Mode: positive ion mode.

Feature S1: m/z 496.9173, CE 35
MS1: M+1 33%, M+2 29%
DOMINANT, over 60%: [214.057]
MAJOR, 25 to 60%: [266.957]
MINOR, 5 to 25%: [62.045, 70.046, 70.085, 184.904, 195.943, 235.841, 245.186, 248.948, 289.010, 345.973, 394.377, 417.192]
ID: Reads as inorganic or metal-containing ion. A better scan would help confirm this. Elutes at 1387 s.

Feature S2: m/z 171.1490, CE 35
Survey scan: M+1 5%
DOMINANT, over 60%: [89.072 [C3H9N2O+ loss of C6H10], 125.107 [C7H13N2+ loss of C2H6O], 171.149 [C9H19N2O+ (precursor)]]
MAJOR, 25 to 60%: [72.045 [C3H6NO+ loss of C6H13N]]
MINOR, 5 to 25%: [83.086 [C6H11+ loss of C3H8N2O], 148.943]
TRACE, up to 5%: [55.055 [C4H7+], 86.060 [C4H8NO+ loss of C5H11N], 93.070, 108.081, 111.092, 130.933, 142.004, 154.086, 166.954]
ID: C9H19N2O+; most likely C9H18N2O as [M+H]+. No structure assigned. A better scan would help confirm this. Elutes at 1370 s.
Structure candidates for C9H18N2O [M+H]+, most likely first: 3-Cyclohexyl-1,1-dimethylurea, CN(C)C(=O)NC1CCCCC1 14% | something else 86%

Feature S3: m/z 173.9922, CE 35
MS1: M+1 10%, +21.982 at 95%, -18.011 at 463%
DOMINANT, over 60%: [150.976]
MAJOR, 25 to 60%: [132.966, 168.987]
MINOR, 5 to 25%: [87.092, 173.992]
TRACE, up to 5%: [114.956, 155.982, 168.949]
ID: Reads as inorganic or metal-containing ion. Elutes at 1395 s.

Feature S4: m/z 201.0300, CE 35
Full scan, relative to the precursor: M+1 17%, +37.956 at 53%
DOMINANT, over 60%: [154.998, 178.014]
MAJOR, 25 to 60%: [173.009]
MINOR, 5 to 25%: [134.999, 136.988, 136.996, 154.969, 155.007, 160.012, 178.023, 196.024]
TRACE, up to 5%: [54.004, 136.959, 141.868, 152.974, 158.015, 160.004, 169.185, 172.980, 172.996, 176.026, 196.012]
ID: Reads as magnesium adduct ion (MgC6H11NO3S+). Elutes at 1371 s.

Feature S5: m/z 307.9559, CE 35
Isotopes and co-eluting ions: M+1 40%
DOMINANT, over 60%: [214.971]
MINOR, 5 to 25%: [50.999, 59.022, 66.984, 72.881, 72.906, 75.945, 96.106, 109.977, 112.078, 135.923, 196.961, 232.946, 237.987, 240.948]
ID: Reads as inorganic or metal-containing ion. Elutes at 1376 s.

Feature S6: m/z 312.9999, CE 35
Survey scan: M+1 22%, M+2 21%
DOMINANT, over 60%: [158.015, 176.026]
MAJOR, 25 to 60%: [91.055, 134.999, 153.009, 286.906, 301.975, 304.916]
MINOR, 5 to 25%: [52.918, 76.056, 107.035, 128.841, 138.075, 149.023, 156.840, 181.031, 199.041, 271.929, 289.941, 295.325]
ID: By mass alone: 107.035 C4H3N4+, 91.055 C7H7+. Often a marker: 91.055 (benzyl or tropylium); isomers are possible. Elutes at 1383 s.

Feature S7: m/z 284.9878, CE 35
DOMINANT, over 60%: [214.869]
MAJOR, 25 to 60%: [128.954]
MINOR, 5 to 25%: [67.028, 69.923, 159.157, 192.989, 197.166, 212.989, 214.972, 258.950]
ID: Reads as inorganic or metal-containing ion. Elutes at 1377 s.

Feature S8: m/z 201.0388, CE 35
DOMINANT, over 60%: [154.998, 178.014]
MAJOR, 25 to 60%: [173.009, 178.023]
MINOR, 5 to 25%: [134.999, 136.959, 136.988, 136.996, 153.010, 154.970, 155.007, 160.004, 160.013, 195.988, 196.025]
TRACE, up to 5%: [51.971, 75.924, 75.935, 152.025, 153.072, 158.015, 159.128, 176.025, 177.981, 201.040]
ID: Losses from the precursor: C2H4 to 173.009, C2H6O to 154.998. By mass alone: 173.009 C6H5O6+. The spectrum may be mixed. Elutes at 1375 s.

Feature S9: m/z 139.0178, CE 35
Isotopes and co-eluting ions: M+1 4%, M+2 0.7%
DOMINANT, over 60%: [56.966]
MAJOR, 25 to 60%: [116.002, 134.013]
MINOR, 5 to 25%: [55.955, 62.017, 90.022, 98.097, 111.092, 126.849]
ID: Reads as calcium adduct ion (CaC4H7N2O+). Elutes at 1394 s.

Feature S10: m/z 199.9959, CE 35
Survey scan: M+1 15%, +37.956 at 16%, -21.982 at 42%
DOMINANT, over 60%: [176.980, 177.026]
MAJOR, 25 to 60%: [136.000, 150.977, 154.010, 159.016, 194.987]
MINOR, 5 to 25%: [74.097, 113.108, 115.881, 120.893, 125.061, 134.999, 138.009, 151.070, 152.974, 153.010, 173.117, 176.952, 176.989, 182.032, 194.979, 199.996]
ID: Reads as inorganic or metal-containing ion. A better scan would help confirm this. Elutes at 1374 s.

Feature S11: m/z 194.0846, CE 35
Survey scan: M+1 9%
DOMINANT, over 60%: [72.081 [C4H10N+], 194.085 [C7H16NO3S+ (precursor)]]
MAJOR, 25 to 60%: [135.044]
MINOR, 5 to 25%: [58.066 [C3H8N+], 71.074, 123.011 [C3H7O3S+ loss of C4H9N], 141.022]
TRACE, up to 5%: [56.050, 59.050, 89.102, 147.080, 149.060, 168.015, 170.976, 171.061]
ID: Ion formula probably C7H16NO3S+. Elutes at 1373 s.

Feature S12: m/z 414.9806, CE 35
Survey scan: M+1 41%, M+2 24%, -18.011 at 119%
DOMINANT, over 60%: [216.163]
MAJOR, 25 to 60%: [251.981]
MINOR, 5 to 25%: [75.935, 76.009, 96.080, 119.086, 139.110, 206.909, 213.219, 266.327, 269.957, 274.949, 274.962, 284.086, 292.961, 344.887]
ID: Reads as inorganic or metal-containing ion. A better scan would help confirm this. Elutes at 1391 s.

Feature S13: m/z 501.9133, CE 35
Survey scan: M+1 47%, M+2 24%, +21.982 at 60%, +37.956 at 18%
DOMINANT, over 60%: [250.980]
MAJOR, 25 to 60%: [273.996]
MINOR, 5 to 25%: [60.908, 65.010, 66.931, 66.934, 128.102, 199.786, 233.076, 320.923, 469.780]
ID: Reads as inorganic or metal-containing ion. Elutes at 1385 s.

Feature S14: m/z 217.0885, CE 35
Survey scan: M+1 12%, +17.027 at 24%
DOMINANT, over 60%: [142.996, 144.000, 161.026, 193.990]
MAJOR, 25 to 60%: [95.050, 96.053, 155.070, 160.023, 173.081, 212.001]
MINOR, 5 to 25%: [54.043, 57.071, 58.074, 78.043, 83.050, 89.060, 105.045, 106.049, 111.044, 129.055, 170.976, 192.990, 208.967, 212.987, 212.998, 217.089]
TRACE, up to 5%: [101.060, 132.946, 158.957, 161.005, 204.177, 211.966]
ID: Losses from the precursor: C4H8 to 161.026. By mass alone: 155.070 C8H11O3+, 129.055 C6H9O3+, 111.044 C6H7O2+, 95.050 C6H7O+, 89.060 C4H9O2+, 83.050 C5H7O+. Elutes at 1395 s.

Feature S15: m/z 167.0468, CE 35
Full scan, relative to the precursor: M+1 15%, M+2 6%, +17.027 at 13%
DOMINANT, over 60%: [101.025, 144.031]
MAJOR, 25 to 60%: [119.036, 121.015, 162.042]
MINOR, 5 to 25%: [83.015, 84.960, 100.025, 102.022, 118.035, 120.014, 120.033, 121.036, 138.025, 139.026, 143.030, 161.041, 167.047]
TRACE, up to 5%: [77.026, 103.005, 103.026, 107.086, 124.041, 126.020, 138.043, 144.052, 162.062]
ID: Unknown. Elutes at 1390 s.

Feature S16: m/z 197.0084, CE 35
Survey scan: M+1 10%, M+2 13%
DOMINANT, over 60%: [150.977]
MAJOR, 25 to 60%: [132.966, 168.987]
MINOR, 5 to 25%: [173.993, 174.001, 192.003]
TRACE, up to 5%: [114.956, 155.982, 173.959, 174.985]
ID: Reads as inorganic or metal-containing ion. Elutes at 1385 s.

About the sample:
Acquired on: Q Exactive
Study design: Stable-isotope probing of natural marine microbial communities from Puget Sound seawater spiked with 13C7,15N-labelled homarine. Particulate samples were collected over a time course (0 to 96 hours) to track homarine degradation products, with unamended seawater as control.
Sample: treatment: 13C7,15N-labelled homarine; material: marine particulate matter on filter; latitude and longitude as deposited: 48.15 N, 123.01 W; dose: 90 nM; setting: Puget Sound seawater, 8 m depth, summer; time: 6 hours; method: HILIC positive mode DDA
Data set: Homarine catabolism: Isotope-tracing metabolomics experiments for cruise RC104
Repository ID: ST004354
